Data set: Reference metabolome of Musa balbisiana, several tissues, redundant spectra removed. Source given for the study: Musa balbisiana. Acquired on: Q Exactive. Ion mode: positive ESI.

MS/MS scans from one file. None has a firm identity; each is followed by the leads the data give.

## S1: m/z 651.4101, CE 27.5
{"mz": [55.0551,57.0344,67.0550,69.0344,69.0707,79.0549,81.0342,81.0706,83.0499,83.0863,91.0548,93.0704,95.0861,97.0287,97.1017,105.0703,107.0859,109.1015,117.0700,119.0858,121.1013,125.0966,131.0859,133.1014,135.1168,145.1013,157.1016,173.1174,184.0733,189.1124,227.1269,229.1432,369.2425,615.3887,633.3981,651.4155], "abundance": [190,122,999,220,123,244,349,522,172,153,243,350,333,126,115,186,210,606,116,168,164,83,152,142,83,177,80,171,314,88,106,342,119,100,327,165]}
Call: Low-mass fragments fit 173.1174 C9H17O3+, 157.1016 C12H13+, 145.1013 C11H13+, 135.1168 C10H15+, 133.1014 C10H13+, 131.0859 C10H11+, 125.0966 C8H13O+, 121.1013 C9H13+, 119.0858 C9H11+, 117.0700 C9H9+, 109.1015 C8H13+, 107.0859 C8H11+, 105.0703 C8H9+, 97.1017 C7H13+, 97.0287 C5H5O2+, 95.0861 C7H11+, 93.0704 C7H9+, 91.0548 C7H7+, 83.0863 C6H11+, 83.0499 C5H7O+, 81.0706 C6H9+, 81.0342 C5H5O+, 79.0549 C6H7+. No confident formula. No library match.

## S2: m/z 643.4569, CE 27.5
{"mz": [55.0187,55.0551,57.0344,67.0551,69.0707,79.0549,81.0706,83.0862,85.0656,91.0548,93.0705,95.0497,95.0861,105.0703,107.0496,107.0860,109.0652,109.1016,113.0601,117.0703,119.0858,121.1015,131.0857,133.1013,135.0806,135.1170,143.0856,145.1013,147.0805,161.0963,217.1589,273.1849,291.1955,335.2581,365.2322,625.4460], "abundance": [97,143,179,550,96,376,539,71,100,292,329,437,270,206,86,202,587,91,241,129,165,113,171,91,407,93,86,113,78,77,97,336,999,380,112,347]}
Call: Ion formula probably C39H63O7+. Estimated probability 0.89.
Assigned peaks: 625.4460: C39H61O6+; 365.2322: C21H33O5+; 335.2581: C21H35O3+; 291.1955: C18H27O3+; 273.1849: C18H25O2+; 217.1589: C15H21O+; 161.0963: C11H13O+; 147.0805: C10H11O+; 145.1013: C11H13+; 143.0856: C11H11+; 135.1170: C10H15+; 135.0806: C9H11O+; 133.1013: C10H13+; 131.0857: C10H11+; 121.1015: C9H13+; 119.0858: C9H11+; 117.0703: C9H9+; 113.0601: C6H9O2+; 109.1016: C8H13+; 109.0652: C7H9O+; 107.0860: C8H11+; 107.0496: C7H7O+; 105.0703: C8H9+; 95.0861: C7H11+; 95.0497: C6H7O+; 93.0705: C7H9+; 91.0548: C7H7+; 85.0656: C5H9O+; 83.0862: C6H11+; 81.0706: C6H9+; 79.0549: C6H7+; 69.0707: C5H9+; 67.0551: C5H7+; 57.0344: C3H5O+; 55.0551: C4H7+; 55.0187: C3H3O+

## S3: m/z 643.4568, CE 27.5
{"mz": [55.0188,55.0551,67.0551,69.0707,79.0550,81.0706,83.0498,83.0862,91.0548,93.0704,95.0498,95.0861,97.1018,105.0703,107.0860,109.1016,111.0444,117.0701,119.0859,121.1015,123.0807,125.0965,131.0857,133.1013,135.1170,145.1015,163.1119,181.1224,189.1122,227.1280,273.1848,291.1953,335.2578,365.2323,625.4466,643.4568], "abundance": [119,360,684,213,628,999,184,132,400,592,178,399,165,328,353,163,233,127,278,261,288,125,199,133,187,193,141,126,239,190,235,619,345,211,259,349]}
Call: Ion formula probably C39H63O7+. Estimated probability 0.89.
Assigned peaks: 643.4568: C39H63O7+ precursor; 625.4466: C39H61O6+; 365.2323: C21H33O5+; 335.2578: C21H35O3+; 291.1953: C18H27O3+; 273.1848: C18H25O2+; 227.1280: C12H19O4+; 189.1122: C9H17O4+; 181.1224: C11H17O2+; 163.1119: C11H15O+; 145.1015: C11H13+; 135.1170: C10H15+; 133.1013: C10H13+; 131.0857: C10H11+; 125.0965: C8H13O+; 123.0807: C8H11O+; 121.1015: C9H13+; 119.0859: C9H11+; 117.0701: C9H9+; 111.0444: C6H7O2+; 109.1016: C8H13+; 107.0860: C8H11+; 105.0703: C8H9+; 97.1018: C7H13+; 95.0861: C7H11+; 95.0498: C6H7O+; 93.0704: C7H9+; 91.0548: C7H7+; 83.0862: C6H11+; 83.0498: C5H7O+; 81.0706: C6H9+; 79.0550: C6H7+; 69.0707: C5H9+; 67.0551: C5H7+; 55.0551: C4H7+; 55.0188: C3H3O+

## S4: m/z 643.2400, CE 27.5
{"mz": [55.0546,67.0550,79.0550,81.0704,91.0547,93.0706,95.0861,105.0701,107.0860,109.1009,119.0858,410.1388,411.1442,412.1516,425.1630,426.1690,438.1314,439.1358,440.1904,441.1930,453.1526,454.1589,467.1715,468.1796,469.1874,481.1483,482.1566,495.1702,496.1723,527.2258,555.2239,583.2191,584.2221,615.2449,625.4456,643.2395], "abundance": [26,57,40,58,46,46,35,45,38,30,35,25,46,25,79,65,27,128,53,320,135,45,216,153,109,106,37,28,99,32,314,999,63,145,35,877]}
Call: Ion formula probably C34H35N4O9+. Estimated probability 0.81.
Assigned peaks: 643.2395: C34H35N4O9+ precursor; 615.2449: C33H35N4O8+; 583.2191: C32H31N4O7+; 555.2239: C31H31N4O6+; 496.1723: C25H26N3O8+; 481.1483: C24H23N3O8+•; 453.1526: C23H23N3O7+•; 411.1442: C23H23O7+; 105.0701: C8H9+; 93.0706: C7H9+; 91.0547: C7H7+; 81.0704: C6H9+; 79.0550: C6H7+; 67.0550: C5H7+

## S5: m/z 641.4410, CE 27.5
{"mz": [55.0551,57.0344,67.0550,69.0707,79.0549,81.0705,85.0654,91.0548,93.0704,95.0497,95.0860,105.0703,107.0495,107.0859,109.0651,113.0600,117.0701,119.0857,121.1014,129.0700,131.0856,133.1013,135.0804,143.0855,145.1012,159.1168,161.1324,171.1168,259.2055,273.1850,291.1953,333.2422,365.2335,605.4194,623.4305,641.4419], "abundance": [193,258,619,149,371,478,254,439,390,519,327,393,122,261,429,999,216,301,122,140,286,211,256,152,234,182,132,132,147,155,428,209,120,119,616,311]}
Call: Precursor loses H2O to 623.4305. Low-mass fragments fit 171.1168 C13H15+, 161.1324 C12H17+, 159.1168 C12H15+, 145.1012 C11H13+, 143.0855 C11H11+, 135.0804 C9H11O+, 133.1013 C10H13+, 131.0856 C10H11+, 129.0700 C10H9+, 121.1014 C9H13+, 119.0857 C9H11+, 117.0701 C9H9+, 113.0600 C6H9O2+, 109.0651 C7H9O+, 107.0859 C8H11+, 107.0495 C7H7O+, 105.0703 C8H9+, 95.0860 C7H11+, 95.0497 C6H7O+, 93.0704 C7H9+, 91.0548 C7H7+, 85.0654 C5H9O+, 81.0705 C6H9+, 79.0549 C6H7+. No confident formula. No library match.

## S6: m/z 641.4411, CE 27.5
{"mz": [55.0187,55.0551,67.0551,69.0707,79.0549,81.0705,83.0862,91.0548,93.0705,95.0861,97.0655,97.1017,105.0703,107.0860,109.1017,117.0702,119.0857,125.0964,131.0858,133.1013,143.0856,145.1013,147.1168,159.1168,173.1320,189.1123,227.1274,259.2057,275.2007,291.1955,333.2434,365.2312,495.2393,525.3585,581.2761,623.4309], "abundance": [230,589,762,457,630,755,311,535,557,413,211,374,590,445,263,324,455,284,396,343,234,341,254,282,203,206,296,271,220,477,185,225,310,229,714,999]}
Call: Precursor loses H2O to 623.4309. Low-mass fragments fit 159.1168 C12H15+, 147.1168 C11H15+, 145.1013 C11H13+, 143.0856 C11H11+, 133.1013 C10H13+, 131.0858 C10H11+, 125.0964 C8H13O+, 119.0857 C9H11+, 117.0702 C9H9+, 109.1017 C8H13+, 107.0860 C8H11+, 105.0703 C8H9+, 97.1017 C7H13+, 97.0655 C6H9O+, 95.0861 C7H11+, 93.0705 C7H9+, 91.0548 C7H7+, 83.0862 C6H11+, 81.0705 C6H9+, 79.0549 C6H7+. No confident formula. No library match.

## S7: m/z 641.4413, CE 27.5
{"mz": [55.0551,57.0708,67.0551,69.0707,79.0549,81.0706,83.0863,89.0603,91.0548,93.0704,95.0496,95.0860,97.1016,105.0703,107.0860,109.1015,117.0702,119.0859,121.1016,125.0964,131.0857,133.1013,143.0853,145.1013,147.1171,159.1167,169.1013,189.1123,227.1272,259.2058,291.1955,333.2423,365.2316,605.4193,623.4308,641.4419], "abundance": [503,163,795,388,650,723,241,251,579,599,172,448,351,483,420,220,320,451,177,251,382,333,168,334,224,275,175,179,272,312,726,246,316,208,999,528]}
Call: Precursor loses H2O to 623.4308. Low-mass fragments fit 169.1013 C13H13+, 159.1167 C12H15+, 147.1171 C11H15+, 145.1013 C11H13+, 143.0853 C11H11+, 133.1013 C10H13+, 131.0857 C10H11+, 125.0964 C8H13O+, 121.1016 C9H13+, 119.0859 C9H11+, 117.0702 C9H9+, 109.1015 C8H13+, 107.0860 C8H11+, 105.0703 C8H9+, 97.1016 C7H13+, 95.0860 C7H11+, 95.0496 C6H7O+, 93.0704 C7H9+, 91.0548 C7H7+, 89.0603 C4H9O2+, 83.0863 C6H11+, 81.0706 C6H9+, 79.0549 C6H7+. No confident formula. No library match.

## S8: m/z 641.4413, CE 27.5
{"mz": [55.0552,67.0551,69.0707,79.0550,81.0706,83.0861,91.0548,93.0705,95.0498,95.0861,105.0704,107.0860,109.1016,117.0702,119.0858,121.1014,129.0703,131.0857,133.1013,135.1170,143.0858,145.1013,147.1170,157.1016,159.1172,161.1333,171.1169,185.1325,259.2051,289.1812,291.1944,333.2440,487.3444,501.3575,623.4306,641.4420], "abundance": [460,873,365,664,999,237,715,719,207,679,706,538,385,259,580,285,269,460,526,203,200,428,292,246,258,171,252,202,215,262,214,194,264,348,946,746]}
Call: Precursor loses H2O to 623.4306. Low-mass fragments fit 171.1169 C13H15+, 161.1333 C12H17+, 159.1172 C12H15+, 157.1016 C12H13+, 147.1170 C11H15+, 145.1013 C11H13+, 143.0858 C11H11+, 135.1170 C10H15+, 133.1013 C10H13+, 131.0857 C10H11+, 129.0703 C10H9+, 121.1014 C9H13+, 119.0858 C9H11+, 117.0702 C9H9+, 109.1016 C8H13+, 107.0860 C8H11+, 105.0704 C8H9+, 95.0861 C7H11+, 95.0498 C6H7O+, 93.0705 C7H9+, 91.0548 C7H7+, 83.0861 C6H11+, 81.0706 C6H9+, 79.0550 C6H7+. No confident formula. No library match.

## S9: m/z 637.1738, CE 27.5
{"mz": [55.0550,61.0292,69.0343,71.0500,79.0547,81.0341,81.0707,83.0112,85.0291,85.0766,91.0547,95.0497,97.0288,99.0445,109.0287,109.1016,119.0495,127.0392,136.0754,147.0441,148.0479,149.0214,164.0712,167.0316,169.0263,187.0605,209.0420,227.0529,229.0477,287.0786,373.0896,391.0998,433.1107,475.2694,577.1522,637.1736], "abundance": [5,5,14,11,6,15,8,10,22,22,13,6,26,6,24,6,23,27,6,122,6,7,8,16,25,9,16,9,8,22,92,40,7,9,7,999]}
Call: [M+Na]+ of C27H34O16; a weak lead is CC(=O)OCC1OC(OC2(CO)OC(COC(C)=O)C(O)C2OC(=O)C=Cc2ccc(O)cc2)C(OC(C)=O)C(O)C1O or something close to it. Estimated probability 0.52.
Assigned peaks: 637.1736: C27H34NaO16+ precursor; 577.1522: C25H30NaO14+; 433.1107: C19H22NaO10+; 391.0998: C17H20NaO9+; 373.0896: C17H18NaO8+; 229.0477: C11H10NaO4+; 227.0529: C8H12NaO6+; 209.0420: C8H10NaO5+; 187.0605: C8H11O5+; 169.0263: C9H6NaO2+; 167.0316: C6H8NaO4+; 149.0214: C6H6NaO3+; 147.0441: C9H7O2+; 127.0392: C6H7O3+; 119.0495: C8H7O+; 109.1016: C8H13+; 109.0287: C6H5O2+; 99.0445: C5H7O2+; 97.0288: C5H5O2+; 95.0497: C6H7O+; 91.0547: C7H7+; 85.0291: C4H5O2+; 83.0112: C2H4NaO2+; 81.0707: C6H9+; 81.0341: C5H5O+; 79.0547: C6H7+; 71.0500: C4H7O+; 69.0343: C4H5O+; 61.0292: C2H5O2+; 55.0550: C4H7+

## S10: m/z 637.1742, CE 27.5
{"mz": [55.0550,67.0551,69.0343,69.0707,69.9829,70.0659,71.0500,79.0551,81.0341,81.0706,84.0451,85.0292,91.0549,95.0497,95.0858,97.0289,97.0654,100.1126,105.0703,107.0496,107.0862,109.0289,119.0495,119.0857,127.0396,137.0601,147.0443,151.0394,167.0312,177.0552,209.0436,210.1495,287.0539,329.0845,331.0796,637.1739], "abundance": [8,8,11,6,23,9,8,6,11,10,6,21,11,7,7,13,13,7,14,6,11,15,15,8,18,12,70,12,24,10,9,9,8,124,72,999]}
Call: [M+Na]+ of C27H34O16; a weak lead is CC(=O)OCC1OC(OC2(CO)OC(CO)C(O)C2OC(=O)C=Cc2ccc(O)cc2)C(OC(C)=O)C(O)C1OC(C)=O or something close to it. Estimated probability 0.51.
Chance of each structure for C27H34O16 [M+Na]+: CC(=O)OCC1OC(OC2(CO)OC(CO)C(O)C2OC(=O)C=Cc2ccc(O)cc2)C(OC(C)=O)C(O)C1OC(C)=O (0.21); CC(=O)OCC1OC(OC2(CO)OC(CO)C(O)C2OC(=O)C=Cc2ccc(O)cc2)C(OC(C)=O)C(OC(C)=O)C1O (0.09); CC(=O)OCC1OC(OC2(CO)OC(CO)C(O)C2OC(=O)C=Cc2ccc(O)cc2)C(O)C(OC(C)=O)C1OC(C)=O (0.05); CC(=O)OCC1OC(OC2(CO)OC(CO)C(OC(C)=O)C2OC(=O)C=Cc2ccc(O)cc2)C(OC(C)=O)C(O)C1O (0.03); none of these (0.62)
Assigned peaks: 637.1739: C27H34NaO16+ precursor; 331.0796: C15H16NaO7+; 329.0845: C12H18NaO9+; 287.0539: C13H12NaO6+; 177.0552: C10H9O3+; 167.0312: C6H8NaO4+; 151.0394: C8H7O3+; 147.0443: C9H7O2+; 137.0601: C8H9O2+; 127.0396: C6H7O3+; 119.0857: C9H11+; 119.0495: C8H7O+; 109.0289: C6H5O2+; 107.0862: C8H11+; 107.0496: C7H7O+; 105.0703: C8H9+; 97.0654: C6H9O+; 97.0289: C5H5O2+; 95.0858: C7H11+; 95.0497: C6H7O+; 91.0549: C7H7+; 85.0292: C4H5O2+; 81.0706: C6H9+; 81.0341: C5H5O+; 79.0551: C6H7+; 71.0500: C4H7O+; 69.0707: C5H9+; 69.0343: C4H5O+; 67.0551: C5H7+; 55.0550: C4H7+

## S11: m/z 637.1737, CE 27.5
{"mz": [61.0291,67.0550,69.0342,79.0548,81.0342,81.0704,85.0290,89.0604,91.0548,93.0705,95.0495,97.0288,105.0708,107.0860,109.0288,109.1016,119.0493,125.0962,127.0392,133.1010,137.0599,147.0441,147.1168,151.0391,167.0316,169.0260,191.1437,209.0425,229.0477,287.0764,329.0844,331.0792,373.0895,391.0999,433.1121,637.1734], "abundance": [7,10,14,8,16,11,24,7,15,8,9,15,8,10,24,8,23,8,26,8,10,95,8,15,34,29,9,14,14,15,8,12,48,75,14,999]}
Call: [M+Na]+ of C27H34O16; a weak lead is CC(=O)OCC1OC(OC2(CO)OC(COC(C)=O)C(O)C2OC(=O)C=Cc2ccc(O)cc2)C(OC(C)=O)C(O)C1O or something close to it. Estimated probability 0.52.
Assigned peaks: 637.1734: C27H34NaO16+ precursor; 433.1121: C19H22NaO10+; 391.0999: C17H20NaO9+; 373.0895: C17H18NaO8+; 331.0792: C15H16NaO7+; 329.0844: C12H18NaO9+; 287.0764: C12H15O8+; 229.0477: C11H10NaO4+; 209.0425: C8H10NaO5+; 191.1437: C13H19O+; 169.0260: C9H6NaO2+; 167.0316: C6H8NaO4+; 151.0391: C8H7O3+; 147.1168: C11H15+; 147.0441: C9H7O2+; 137.0599: C8H9O2+; 133.1010: C10H13+; 127.0392: C6H7O3+; 125.0962: C8H13O+; 119.0493: C8H7O+; 109.1016: C8H13+; 109.0288: C6H5O2+; 107.0860: C8H11+; 105.0708: C8H9+; 97.0288: C5H5O2+; 95.0495: C6H7O+; 93.0705: C7H9+; 91.0548: C7H7+; 89.0604: C4H9O2+; 85.0290: C4H5O2+; 81.0704: C6H9+; 81.0342: C5H5O+; 79.0548: C6H7+; 69.0342: C4H5O+; 67.0550: C5H7+; 61.0291: C2H5O2+

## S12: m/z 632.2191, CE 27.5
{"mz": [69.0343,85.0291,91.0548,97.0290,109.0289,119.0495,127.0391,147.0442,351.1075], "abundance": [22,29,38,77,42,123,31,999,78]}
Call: [M+NH4]+ of C27H34O16; a weak lead is CC(=O)OCC1OC(OC2(CO)OC(CO)C(OC(C)=O)C2OC(=O)C=Cc2ccc(O)cc2)C(O)C(O)C1OC(C)=O or something close to it. Estimated probability 0.53.
Chance of each structure for C27H34O16 [M+NH4]+: CC(=O)OCC1OC(OC2(CO)OC(CO)C(OC(C)=O)C2OC(=O)C=Cc2ccc(O)cc2)C(O)C(O)C1OC(C)=O (0.16); CC(=O)OCC1OC(OC2(CO)OC(CO)C(OC(C)=O)C2OC(=O)C=Cc2ccc(O)cc2)C(OC(C)=O)C(O)C1O (0.12); CC(=O)OC1C(OC2(CO)OC(CO)C(OC(C)=O)C2OC(=O)C=Cc2ccc(O)cc2)OC(CO)C(O)C1OC(C)=O (0.04); none of these (0.68)
Assigned peaks: 351.1075: C17H19O8+; 147.0442: C9H7O2+; 119.0495: C8H7O+; 109.0289: C6H5O2+; 97.0290: C5H5O2+

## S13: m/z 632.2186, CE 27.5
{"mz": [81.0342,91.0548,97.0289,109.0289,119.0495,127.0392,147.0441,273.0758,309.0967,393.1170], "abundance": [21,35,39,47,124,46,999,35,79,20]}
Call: [M+NH4]+ of C27H34O16; a weak lead is CC(=O)OCC1OC(OC2(CO)OC(CO)C(OC(C)=O)C2OC(=O)C=Cc2ccc(O)cc2)C(O)C(O)C1OC(C)=O or something close to it. Estimated probability 0.53.
Chance of each structure for C27H34O16 [M+NH4]+: CC(=O)OCC1OC(OC2(CO)OC(CO)C(OC(C)=O)C2OC(=O)C=Cc2ccc(O)cc2)C(O)C(O)C1OC(C)=O (0.16); CC(=O)OCC1OC(OC2(CO)OC(CO)C(OC(C)=O)C2OC(=O)C=Cc2ccc(O)cc2)C(OC(C)=O)C(O)C1O (0.12); CC(=O)OC1C(OC2(CO)OC(CO)C(OC(C)=O)C2OC(=O)C=Cc2ccc(O)cc2)OC(CO)C(O)C1OC(C)=O (0.04); none of these (0.68)
Assigned peaks: 309.0967: C15H17O7+; 147.0441: C9H7O2+; 127.0392: C6H7O3+; 119.0495: C8H7O+; 109.0289: C6H5O2+

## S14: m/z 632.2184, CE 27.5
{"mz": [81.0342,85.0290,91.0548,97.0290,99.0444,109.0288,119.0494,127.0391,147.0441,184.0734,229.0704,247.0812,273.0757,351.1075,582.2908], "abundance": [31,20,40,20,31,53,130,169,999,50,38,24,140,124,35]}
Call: [M+NH4]+ of C27H34O16; a weak lead is CC(=O)OCC1OC(OC2(CO)OC(CO)C(OC(C)=O)C2OC(=O)C=Cc2ccc(O)cc2)C(O)C(O)C1OC(C)=O or something close to it. Estimated probability 0.53.
Chance of each structure for C27H34O16 [M+NH4]+: CC(=O)OCC1OC(OC2(CO)OC(CO)C(OC(C)=O)C2OC(=O)C=Cc2ccc(O)cc2)C(O)C(O)C1OC(C)=O (0.16); CC(=O)OCC1OC(OC2(CO)OC(CO)C(OC(C)=O)C2OC(=O)C=Cc2ccc(O)cc2)C(OC(C)=O)C(O)C1O (0.12); CC(=O)OC1C(OC2(CO)OC(CO)C(OC(C)=O)C2OC(=O)C=Cc2ccc(O)cc2)OC(CO)C(O)C1OC(C)=O (0.04); none of these (0.68)
Assigned peaks: 351.1075: C17H19O8+; 273.0757: C15H13O5+; 147.0441: C9H7O2+; 127.0391: C6H7O3+; 119.0494: C8H7O+; 109.0288: C6H5O2+; 91.0548: C7H7+

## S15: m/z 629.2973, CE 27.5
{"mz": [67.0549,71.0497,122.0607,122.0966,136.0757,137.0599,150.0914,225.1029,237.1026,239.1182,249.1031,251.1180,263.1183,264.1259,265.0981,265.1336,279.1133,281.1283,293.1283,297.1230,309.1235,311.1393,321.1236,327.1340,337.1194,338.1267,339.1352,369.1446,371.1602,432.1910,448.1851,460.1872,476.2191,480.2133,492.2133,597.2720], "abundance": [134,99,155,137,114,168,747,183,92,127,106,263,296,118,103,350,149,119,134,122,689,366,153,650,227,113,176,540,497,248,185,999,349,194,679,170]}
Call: [M+H]+ of C35H40N4O7; best candidate, uncertain: C=CC1=C(C)C(CC2=NC(=C3c4[nH]c(Cc5[nH]c(C=O)c(C)c5CC)c(C)c4C(=O)C3C(=O)OC)C(CCC(=O)O)C2C)NC1=O. Estimated probability 0.59.
Chance of each structure for C35H40N4O7 [M+H]+: C=CC1=C(C)C(CC2=NC(=C3c4[nH]c(Cc5[nH]c(C=O)c(C)c5CC)c(C)c4C(=O)C3C(=O)OC)C(CCC(=O)O)C2C)NC1=O (0.59); none of these (0.41)
Assigned peaks: 597.2720: C34H37N4O6+; 492.2133: C27H30N3O6+; 480.2133: C26H30N3O6+; 476.2191: C27H30N3O5+; 460.1872: C26H26N3O5+; 432.1910: C22H28N2O7+•; 371.1602: C20H23N2O5+; 369.1446: C20H21N2O5+; 339.1352: C19H19N2O4+; 338.1267: C19H18N2O4+•; 337.1194: C19H17N2O4+; 327.1340: C18H19N2O4+; 321.1236: C19H17N2O3+; 311.1393: C18H19N2O3+; 309.1235: C18H17N2O3+; 297.1230: C17H17N2O3+; 293.1283: C18H17N2O2+; 281.1283: C17H17N2O2+; 279.1133: C17H15N2O2+; 265.1336: C17H17N2O+; 265.0981: C16H13N2O2+; 264.1259: C17H16N2O+•; 263.1183: C17H15N2O+; 251.1180: C16H15N2O+; 249.1031: C16H13N2O+; 239.1182: C15H15N2O+; 237.1026: C15H13N2O+; 225.1029: C14H13N2O+; 150.0914: C9H12NO+; 137.0599: C8H9O2+; 136.0757: C8H10NO+; 122.0966: C8H12N+; 122.0607: C7H8NO+; 71.0497: C4H7O+; 67.0549: C5H7+
